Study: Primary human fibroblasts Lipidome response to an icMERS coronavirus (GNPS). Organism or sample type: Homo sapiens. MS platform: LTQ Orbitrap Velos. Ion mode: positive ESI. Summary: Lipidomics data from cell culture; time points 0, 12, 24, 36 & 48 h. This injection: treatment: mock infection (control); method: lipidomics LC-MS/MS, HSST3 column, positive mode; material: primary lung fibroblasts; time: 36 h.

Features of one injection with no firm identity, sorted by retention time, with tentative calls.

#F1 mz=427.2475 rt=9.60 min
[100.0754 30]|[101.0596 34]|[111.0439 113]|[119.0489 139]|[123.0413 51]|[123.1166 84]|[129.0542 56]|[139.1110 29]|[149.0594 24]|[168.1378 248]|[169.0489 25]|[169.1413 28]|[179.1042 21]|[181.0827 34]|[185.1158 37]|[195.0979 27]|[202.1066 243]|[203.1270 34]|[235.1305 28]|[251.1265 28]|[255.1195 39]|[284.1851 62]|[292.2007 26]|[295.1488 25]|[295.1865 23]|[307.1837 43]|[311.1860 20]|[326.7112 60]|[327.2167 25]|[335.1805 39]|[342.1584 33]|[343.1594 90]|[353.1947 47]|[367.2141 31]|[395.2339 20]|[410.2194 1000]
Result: Neutral losses: NH3 to 410.2194. By mass alone: 123.1166 C9H15+.

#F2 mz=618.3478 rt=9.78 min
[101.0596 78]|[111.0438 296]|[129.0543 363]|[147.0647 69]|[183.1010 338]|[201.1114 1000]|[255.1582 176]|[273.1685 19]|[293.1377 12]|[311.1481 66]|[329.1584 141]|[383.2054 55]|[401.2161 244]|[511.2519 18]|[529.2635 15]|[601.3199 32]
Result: [M+NH4]+ of C30H48O12, probably (AA-BD)3 cyclic, O=C1CCCCC(=O)OCCCCOC(=O)CCCCC(=O)OCCCCOC(=O)CCCCC(=O)OCCCCO1.
Ranked candidates for C30H48O12 [M+NH4]+: 0.82 (AA-BD)3 cyclic, O=C1CCCCC(=O)OCCCCOC(=O)CCCCC(=O)OCCCCOC(=O)CCCCC(=O)OCCCCO1; 0.18 something else
Peak assignments: m/z 401.2161 C20H33O8+; m/z 383.2054 C20H31O7+; m/z 329.1584 C16H25O7+; m/z 311.1481 C16H23O6+; m/z 255.1582 C14H23O4+; m/z 201.1114 C10H17O4+; m/z 183.1010 C10H15O3+; m/z 147.0647 C6H11O4+; m/z 129.0543 C6H9O3+; m/z 111.0438 C6H7O2+; m/z 101.0596 C5H9O2+

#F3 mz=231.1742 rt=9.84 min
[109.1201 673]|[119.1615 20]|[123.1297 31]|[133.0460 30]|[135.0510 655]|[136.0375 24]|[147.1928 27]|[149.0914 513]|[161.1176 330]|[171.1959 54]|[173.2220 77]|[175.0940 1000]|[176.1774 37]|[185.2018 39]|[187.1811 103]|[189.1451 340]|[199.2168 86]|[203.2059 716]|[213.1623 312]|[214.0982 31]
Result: Composition C16H23O+; not identified further. This scan alone may not settle the call. Much of the strong signal is not assigned to this ion.

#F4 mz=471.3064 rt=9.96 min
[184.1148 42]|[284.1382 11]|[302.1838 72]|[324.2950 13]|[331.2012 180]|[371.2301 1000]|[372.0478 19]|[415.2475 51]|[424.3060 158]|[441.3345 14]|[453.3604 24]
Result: Best ion formula, uncertain: C24H43N2O7+. This scan alone may not settle the call.

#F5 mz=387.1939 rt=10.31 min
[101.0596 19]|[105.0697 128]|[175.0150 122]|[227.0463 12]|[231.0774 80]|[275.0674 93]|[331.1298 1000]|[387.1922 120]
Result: Neutral losses: C4H8 to 331.1298. By mass alone: 105.0697 C8H9+.

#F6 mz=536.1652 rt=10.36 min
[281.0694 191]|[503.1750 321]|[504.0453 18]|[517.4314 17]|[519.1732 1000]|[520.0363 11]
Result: Likely siloxane background ion. This scan alone may not settle the call.

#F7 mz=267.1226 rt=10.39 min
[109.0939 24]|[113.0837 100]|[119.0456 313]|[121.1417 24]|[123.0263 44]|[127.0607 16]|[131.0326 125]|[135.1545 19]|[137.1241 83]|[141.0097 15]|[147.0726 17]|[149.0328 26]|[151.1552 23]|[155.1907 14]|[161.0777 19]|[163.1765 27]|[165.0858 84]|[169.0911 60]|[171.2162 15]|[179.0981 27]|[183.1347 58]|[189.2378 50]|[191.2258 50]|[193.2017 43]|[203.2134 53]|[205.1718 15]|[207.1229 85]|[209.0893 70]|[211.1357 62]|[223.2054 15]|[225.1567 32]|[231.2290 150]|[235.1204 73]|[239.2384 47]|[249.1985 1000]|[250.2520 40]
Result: Best ion formula, uncertain: C14H19O5+. This scan alone may not settle the call. Much of the strong signal is not assigned to this ion.

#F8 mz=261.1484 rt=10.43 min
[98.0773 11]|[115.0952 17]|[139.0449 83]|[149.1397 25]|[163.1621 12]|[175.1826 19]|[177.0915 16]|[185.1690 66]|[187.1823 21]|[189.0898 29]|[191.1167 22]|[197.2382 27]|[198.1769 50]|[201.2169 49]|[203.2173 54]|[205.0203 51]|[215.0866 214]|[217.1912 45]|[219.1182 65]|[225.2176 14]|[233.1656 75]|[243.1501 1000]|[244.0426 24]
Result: Composition C16H21O3+; not identified further. This scan alone may not settle the call. Much of the strong signal is not assigned to this ion.

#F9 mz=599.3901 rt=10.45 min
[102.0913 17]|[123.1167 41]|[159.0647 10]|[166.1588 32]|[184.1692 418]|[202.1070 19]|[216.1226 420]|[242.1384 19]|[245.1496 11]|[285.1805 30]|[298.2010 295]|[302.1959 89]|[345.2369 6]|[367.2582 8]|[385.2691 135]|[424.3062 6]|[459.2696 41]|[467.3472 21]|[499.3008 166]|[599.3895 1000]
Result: By mass alone: 166.1588 C11H20N+, 123.1167 C9H15+. Formula candidates: C31H55N2O9+ 0.09.

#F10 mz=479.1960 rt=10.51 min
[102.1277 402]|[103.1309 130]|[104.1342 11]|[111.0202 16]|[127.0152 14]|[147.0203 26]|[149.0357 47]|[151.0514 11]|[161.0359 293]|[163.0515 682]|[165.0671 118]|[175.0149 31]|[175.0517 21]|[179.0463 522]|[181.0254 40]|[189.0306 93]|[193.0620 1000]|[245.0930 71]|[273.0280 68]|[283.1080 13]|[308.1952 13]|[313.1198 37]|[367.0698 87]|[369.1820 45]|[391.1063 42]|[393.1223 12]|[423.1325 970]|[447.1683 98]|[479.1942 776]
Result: Best ion formula, uncertain: C21H37O8P2+.
Peak assignments: m/z 479.1942 C21H37O8P2+ (precursor); m/z 447.1683 C20H33O7P2+ (CH4O lost); m/z 423.1325 C17H29O8P2+ (C4H8 lost); m/z 391.1063 C16H25O7P2+ (C5H12O lost); m/z 369.1820 C19H30O5P+; m/z 367.0698 C13H21O8P2+; m/z 273.0280 C7H15O7P2+; m/z 245.0930 C11H18O4P+; m/z 193.0620 C7H14O4P+; m/z 189.0306 C7H10O4P+; m/z 179.0463 C6H12O4P+; m/z 165.0671 C6H14O3P+; m/z 163.0515 C6H12O3P+; m/z 161.0359 C6H10O3P+; m/z 149.0357 C5H10O3P+

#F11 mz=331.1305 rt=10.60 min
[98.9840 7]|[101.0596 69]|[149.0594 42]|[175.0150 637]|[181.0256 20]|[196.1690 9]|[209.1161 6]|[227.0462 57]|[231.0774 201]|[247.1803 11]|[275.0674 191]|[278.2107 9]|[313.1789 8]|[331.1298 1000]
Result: Best ion formula, uncertain: C15H24O6P+.
Ranked candidates for C15H23O6P [M+H]+: 0.15 CCCCOP(=O)(OCC1(CO)COC1)Oc1ccccc1 (in silico); 0.85 something else
Peak assignments: m/z 331.1298 C15H24O6P+ (precursor); m/z 275.0674 C11H16O6P+ (C4H8 lost); m/z 231.0774 C10H16O4P+; m/z 227.0462 C10H12O4P+; m/z 175.0150 C6H8O4P+; m/z 149.0594 C9H9O2+; m/z 101.0596 C5H9O2+

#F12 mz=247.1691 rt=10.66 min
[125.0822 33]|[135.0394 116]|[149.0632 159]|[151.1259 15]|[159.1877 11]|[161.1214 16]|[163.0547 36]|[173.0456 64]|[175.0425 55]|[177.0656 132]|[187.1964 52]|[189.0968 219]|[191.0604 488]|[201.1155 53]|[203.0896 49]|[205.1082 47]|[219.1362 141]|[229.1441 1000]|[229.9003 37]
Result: Composition C16H23O2+; not identified further. This scan alone may not settle the call. Much of the strong signal is not assigned to this ion.

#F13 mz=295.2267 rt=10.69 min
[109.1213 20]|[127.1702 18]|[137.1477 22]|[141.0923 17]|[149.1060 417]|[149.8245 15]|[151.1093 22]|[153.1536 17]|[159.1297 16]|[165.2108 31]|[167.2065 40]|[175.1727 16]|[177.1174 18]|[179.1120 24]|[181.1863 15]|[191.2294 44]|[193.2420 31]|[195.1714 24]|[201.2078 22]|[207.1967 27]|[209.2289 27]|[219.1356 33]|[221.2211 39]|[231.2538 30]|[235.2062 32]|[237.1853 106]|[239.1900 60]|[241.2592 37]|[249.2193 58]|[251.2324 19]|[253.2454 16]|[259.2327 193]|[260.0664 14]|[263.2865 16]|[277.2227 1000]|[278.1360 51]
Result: Composition C18H31O3+; not identified further. This scan alone may not settle the call. Much of the strong signal is not assigned to this ion.

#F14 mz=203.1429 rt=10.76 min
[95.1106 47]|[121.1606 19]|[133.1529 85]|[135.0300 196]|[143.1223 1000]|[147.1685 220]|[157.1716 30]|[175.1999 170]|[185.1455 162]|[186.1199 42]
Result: Best ion formula, uncertain: C14H19O+. This scan alone may not settle the call. Much of the strong signal is not assigned to this ion.

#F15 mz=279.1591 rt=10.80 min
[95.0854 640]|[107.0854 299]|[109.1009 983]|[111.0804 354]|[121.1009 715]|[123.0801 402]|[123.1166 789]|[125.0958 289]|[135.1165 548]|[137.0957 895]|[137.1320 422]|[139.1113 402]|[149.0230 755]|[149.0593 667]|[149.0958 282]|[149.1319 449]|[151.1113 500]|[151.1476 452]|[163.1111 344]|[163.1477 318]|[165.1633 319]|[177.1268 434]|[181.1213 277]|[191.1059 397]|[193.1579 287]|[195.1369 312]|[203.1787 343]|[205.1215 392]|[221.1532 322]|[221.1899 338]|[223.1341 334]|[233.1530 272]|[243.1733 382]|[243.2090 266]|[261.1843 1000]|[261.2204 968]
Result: Best ion formula, uncertain: C16H23O4+.
Peak assignments: m/z 233.1530 C15H21O2+ (CH2O2 lost); m/z 221.1532 C14H21O2+ (C2H2O2 lost); m/z 205.1215 C13H17O2+ (C3H6O2 lost); m/z 195.1369 C12H19O2+ (C4H4O2 lost); m/z 193.1579 C13H21O+ (C3H2O3 lost); m/z 191.1059 C12H15O2+ (C4H8O2 lost); m/z 181.1213 C11H17O2+ (C5H6O2 lost); m/z 177.1268 C12H17O+; m/z 165.1633 C12H21+; m/z 163.1477 C12H19+; m/z 163.1111 C11H15O+; m/z 151.1476 C11H19+; m/z 151.1113 C10H15O+; m/z 149.1319 C11H17+; m/z 149.0958 C10H13O+; m/z 149.0593 C9H9O2+; m/z 149.0230 C8H5O3+; m/z 139.1113 C9H15O+; m/z 137.1320 C10H17+; m/z 137.0957 C9H13O+; m/z 135.1165 C10H15+; m/z 125.0958 C8H13O+; m/z 123.1166 C9H15+; m/z 123.0801 C8H11O+; m/z 121.1009 C9H13+; m/z 111.0804 C7H11O+; m/z 109.1009 C8H13+; m/z 107.0854 C8H11+; m/z 95.0854 C7H11+

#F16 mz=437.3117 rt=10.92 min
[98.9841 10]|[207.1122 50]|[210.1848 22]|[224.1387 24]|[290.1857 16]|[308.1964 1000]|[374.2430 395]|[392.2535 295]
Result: Neutral losses: C2H7N to 392.2535. Formula candidates: C23H41N4O4+ 0.27.
